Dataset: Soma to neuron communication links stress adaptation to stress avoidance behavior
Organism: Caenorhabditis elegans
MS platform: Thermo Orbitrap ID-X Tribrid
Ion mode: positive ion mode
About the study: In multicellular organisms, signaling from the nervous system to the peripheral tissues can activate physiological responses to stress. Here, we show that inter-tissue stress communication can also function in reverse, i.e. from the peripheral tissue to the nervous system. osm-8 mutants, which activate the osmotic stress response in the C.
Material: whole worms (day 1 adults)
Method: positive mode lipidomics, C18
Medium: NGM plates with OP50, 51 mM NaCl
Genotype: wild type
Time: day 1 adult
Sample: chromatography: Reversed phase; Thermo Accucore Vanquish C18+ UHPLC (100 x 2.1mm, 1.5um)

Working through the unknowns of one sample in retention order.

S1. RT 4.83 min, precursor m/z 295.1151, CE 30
82.005 14 C4H2O2+•
119.100 16
123.080 18 C8H11O+
295.115 100 C13H20NaO6+ (precursor)
What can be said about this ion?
Ion C13H20NaO6+, likely [M+Na]+ of C13H20O6; structure open. Another ion of the same compound would help confirm this. The spectrum may be mixed.

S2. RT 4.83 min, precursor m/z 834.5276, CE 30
146.938 3
184.073 100 C5H15NO4P+
242.162 3
294.277 3
380.824 4
651.461 4 C41H63O6+
Identity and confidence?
Ion C46H77NO10P+, likely [M+H]+ of C46H76NO10P; structure open.
Possible structures for C46H76NO10P [M+H]+ (probability): CCC=CC(O)CC=CC=CCC=CCC=CCCCC(=O)OCC(COP(=O)([O-])OCC[N+](C)(C)C)OC(=O)CCCCCCCCc1oc(CCC)c(C)c1C: 0.08 | CCC=CCC=CCC(O)C=CC=CCC=CCCCC(=O)OCC(COP(=O)([O-])OCC[N+](C)(C)C)OC(=O)CCCCCCCCc1oc(CCC)c(C)c1C: 0.04 | CCC=CCC=CCC=CCC=CC=CC(O)CCCC(=O)OCC(COP(=O)([O-])OCC[N+](C)(C)C)OC(=O)CCCCCCCCc1oc(CCC)c(C)c1C: 0.03 | something else: 0.85

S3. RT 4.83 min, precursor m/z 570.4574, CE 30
89.060 100 C4H9O2+
118.017 25
133.086 93 C6H13O3+
177.113 36
289.844 26
What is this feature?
Best ion formula, uncertain: C29H64NO9+.
